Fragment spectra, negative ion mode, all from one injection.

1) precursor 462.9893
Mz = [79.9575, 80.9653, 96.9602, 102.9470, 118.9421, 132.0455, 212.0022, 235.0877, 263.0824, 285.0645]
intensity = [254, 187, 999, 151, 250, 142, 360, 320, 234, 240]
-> Reads as inorganic or metal-containing ion. This scan alone may not settle the call. Estimated probability 0.78. Energy setting: 50.

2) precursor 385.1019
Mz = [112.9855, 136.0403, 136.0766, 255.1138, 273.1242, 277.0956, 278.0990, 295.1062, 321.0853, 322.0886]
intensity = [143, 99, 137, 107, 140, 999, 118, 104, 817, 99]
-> Precursor loses CH2O2 + H2O to 321.0853. Ion formula probably C17H18N2NaO7-. Another ion of the same compound would help confirm this. Estimated probability 0.86. Energy setting: 25.

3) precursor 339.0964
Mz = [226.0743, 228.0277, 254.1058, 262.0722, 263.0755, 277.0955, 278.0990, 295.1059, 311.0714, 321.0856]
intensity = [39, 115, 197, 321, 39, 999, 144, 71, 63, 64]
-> Likely formula C16H18N2O5 ([M+Na-2H]-, ion C16H16N2NaO5-). Another ion of the same compound would help confirm this. Estimated probability 0.89. Energy setting: 30.

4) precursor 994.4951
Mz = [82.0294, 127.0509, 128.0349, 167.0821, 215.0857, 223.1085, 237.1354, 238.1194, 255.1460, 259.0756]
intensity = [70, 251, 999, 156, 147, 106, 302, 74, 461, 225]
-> Small ions: 167.0821 C8H11N2O2-, 128.0349 C5H6NO3-, 127.0509 C5H7N2O2-, 82.0294 C4H4NO-. Energy setting: 50.

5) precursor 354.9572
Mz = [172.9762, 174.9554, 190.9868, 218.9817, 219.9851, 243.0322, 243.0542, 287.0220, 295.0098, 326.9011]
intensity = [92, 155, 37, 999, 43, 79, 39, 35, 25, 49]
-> Reads as inorganic or metal-containing ion. Estimated probability 0.80. Energy setting: 25.

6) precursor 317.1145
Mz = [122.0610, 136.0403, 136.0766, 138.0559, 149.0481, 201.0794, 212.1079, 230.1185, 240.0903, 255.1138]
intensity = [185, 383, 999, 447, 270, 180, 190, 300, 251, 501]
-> Tentatively C=CC1=C(C)C(O)(C=C2NC(=O)C(CCC(=O)O)=C2C)NC1=O or a related isomer (C16H18N2O5, [M-H]-). Estimated probability 0.50. Energy setting: 30.
Structure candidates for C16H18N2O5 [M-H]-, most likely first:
  C=CC1=C(C)C(=O)NC1(O)C=C1NC(=O)C(CCC(=O)O)=C1C 0.16
  C=CC1=C(C)C(O)(C=C2NC(=O)C(CCC(=O)O)=C2C)NC1=O 0.11
  C=CC1=C(C)C(=CC2(O)NC(=O)C(CCC(=O)O)=C2C)NC1=O 0.05
  something else 0.68

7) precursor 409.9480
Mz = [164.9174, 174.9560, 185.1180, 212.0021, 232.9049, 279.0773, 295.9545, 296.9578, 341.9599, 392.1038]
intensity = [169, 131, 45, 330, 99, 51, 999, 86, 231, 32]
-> Reads as inorganic or metal-containing ion. Estimated probability 0.80. Energy setting: 20.

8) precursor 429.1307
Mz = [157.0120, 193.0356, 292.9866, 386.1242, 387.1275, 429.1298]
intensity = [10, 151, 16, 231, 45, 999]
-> Precursor loses HNCO to 386.1242. Candidate ion formulas, none certain: C21H21N2O8- (67% of fragment height). Energy setting: 10.

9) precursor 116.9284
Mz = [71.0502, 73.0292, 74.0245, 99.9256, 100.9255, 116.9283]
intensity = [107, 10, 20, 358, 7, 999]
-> Unknown. Energy setting: 25.

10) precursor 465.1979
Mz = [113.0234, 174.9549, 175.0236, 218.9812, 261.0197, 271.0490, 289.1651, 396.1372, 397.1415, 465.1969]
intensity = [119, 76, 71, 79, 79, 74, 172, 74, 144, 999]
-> Precursor loses C6H8O6 to 289.1651. Likely formula C20H34O12 ([M-H]-, ion C20H33O12-). Energy setting: 25.

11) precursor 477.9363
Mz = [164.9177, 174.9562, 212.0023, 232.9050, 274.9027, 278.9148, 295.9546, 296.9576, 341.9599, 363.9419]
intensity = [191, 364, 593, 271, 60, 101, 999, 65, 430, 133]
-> Reads as inorganic or metal-containing ion. Estimated probability 0.65. Energy setting: 25.

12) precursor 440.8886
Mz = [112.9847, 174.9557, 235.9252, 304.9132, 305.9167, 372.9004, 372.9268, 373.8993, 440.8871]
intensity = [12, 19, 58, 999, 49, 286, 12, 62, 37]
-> Reads as inorganic or metal-containing ion. Estimated probability 0.80. Energy setting: 10.

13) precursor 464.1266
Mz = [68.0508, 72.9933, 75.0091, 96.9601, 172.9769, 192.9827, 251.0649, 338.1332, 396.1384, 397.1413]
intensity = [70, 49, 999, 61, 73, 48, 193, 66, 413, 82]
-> Small ions: 75.0091 C2H3O3-, 68.0508 C4H6N-. Energy setting: 50.

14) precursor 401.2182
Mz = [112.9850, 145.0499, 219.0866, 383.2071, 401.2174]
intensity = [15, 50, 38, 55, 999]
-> Precursor loses H2O to 383.2071. Likely formula C20H34O8 ([M-H]-, ion C20H33O8-). Estimated probability 0.73. Energy setting: 10.

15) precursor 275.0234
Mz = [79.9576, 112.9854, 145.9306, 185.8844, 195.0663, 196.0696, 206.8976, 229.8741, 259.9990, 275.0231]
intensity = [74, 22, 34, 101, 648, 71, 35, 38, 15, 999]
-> Reads as inorganic or metal-containing ion. This scan alone may not settle the call. Estimated probability 0.78. Energy setting: 20.

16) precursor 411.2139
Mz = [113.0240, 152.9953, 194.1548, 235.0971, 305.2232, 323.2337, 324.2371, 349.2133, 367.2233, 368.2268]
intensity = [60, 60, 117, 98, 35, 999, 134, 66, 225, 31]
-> Precursor loses CO2 to 367.2233. Candidate ion formulas, none certain: C20H31N2O7- (74% of fragment height). Top candidate: [M-H]- of C20H32N2O7. Under C20H31N2O7-: main product ions: 367.2233 C19H31N2O5-, 323.2337 C18H31N2O3-, 194.1548 C12H20NO-. Energy setting: 30.

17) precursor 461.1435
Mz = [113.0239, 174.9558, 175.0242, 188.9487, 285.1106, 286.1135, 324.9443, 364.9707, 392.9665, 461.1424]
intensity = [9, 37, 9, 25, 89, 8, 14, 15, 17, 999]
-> Precursor loses C6H8O6 to 285.1106. Small ions: 113.0239 C5H5O3-. Energy setting: 20.

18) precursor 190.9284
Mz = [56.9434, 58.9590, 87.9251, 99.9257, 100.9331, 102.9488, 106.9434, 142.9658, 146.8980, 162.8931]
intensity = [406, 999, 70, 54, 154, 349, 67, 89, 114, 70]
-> Reads as inorganic or metal-containing ion. Estimated probability 0.80. Energy setting: 50.

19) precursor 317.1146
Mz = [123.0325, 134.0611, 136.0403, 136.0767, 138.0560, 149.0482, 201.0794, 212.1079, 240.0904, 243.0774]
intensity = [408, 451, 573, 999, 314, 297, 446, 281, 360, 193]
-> Ion formula probably C16H17N2O5-. Estimated probability 0.54. Energy setting: 50.

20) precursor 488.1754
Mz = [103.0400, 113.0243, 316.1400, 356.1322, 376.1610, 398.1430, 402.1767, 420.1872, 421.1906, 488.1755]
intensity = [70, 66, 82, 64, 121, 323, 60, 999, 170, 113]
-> Small ions: 113.0243 C5H5O3-, 103.0400 C4H7O3-. Energy setting: 20.

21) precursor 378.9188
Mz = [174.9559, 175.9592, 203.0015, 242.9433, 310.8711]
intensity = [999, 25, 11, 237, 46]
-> Reads as inorganic or metal-containing ion. Estimated probability 0.80. Energy setting: 20.

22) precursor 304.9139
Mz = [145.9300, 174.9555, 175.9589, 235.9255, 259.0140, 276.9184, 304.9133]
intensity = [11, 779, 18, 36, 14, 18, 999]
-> Reads as inorganic or metal-containing ion. Estimated probability 0.80. Energy setting: 10.

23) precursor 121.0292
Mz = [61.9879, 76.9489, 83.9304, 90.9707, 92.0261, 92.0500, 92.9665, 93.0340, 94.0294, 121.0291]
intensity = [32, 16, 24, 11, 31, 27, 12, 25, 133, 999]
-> Precursor loses CO to 93.0340. The ion is C7H5O2-. Energy setting: 25.

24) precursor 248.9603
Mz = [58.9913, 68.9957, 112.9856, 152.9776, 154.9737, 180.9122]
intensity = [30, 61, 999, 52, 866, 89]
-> Reads as inorganic or metal-containing ion. Estimated probability 0.80. Energy setting: 20.

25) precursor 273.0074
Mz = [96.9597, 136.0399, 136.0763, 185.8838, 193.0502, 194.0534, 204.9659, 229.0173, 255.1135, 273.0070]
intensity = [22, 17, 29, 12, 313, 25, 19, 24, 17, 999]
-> Precursor loses SO3 to 193.0502. Candidate ion formulas, none certain: C10H9O7S- (48% of fragment height). Energy setting: 10.

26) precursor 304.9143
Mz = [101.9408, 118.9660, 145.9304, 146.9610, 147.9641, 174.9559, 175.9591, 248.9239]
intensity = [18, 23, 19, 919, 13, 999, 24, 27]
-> Reads as inorganic or metal-containing ion. Estimated probability 0.80. Energy setting: 30.

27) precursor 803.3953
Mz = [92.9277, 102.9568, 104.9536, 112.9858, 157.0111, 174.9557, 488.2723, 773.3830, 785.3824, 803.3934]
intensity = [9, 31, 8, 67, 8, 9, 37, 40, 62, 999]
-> Precursor loses H2O to 785.3824, CH2O to 773.3830. Energy setting: 20.

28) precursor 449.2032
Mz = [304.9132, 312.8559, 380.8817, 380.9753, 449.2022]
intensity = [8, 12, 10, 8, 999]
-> Ion formula probably C20H33O11-. This scan alone may not settle the call. Energy setting: 10.

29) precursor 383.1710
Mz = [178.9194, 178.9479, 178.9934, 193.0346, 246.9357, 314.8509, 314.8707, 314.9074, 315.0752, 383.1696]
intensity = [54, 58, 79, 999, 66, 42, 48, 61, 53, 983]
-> Ion formula probably C19H27O8-. Estimated probability 0.76. Energy setting: 10.

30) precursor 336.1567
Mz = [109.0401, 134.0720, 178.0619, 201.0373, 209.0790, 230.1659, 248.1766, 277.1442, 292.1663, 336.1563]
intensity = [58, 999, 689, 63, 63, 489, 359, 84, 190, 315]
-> Precursor loses CO2 to 292.1663. Small ions: 134.0720 C7H8N3-, 109.0401 C5H5N2O-. Candidate ion formulas, none certain: C16H22N3O5- (69% of fragment height). Top candidate: [M-H]- of C16H23N3O5. Energy setting: 20.

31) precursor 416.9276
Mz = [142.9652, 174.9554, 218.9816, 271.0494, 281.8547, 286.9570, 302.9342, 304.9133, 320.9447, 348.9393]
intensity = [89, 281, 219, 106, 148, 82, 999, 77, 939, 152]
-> Reads as inorganic or metal-containing ion. Estimated probability 0.80. Energy setting: 25.

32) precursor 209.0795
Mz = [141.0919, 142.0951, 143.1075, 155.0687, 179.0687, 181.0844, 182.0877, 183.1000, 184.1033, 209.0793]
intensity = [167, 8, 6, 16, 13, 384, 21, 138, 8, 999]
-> Precursor loses CO to 181.0844. Small ions: 141.0919 C8H13O2-. Energy setting: 25.

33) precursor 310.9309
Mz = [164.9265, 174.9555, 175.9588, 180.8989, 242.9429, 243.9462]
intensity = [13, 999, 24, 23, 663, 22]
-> Reads as inorganic or metal-containing ion. Estimated probability 0.80. Energy setting: 10.

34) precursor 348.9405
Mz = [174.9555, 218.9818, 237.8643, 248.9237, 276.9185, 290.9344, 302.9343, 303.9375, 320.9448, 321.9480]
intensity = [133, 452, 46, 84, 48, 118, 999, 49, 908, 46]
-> Reads as inorganic or metal-containing ion. Estimated probability 0.80. Energy setting: 20.

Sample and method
Organism listed for the study: Homo sapiens
Dataset: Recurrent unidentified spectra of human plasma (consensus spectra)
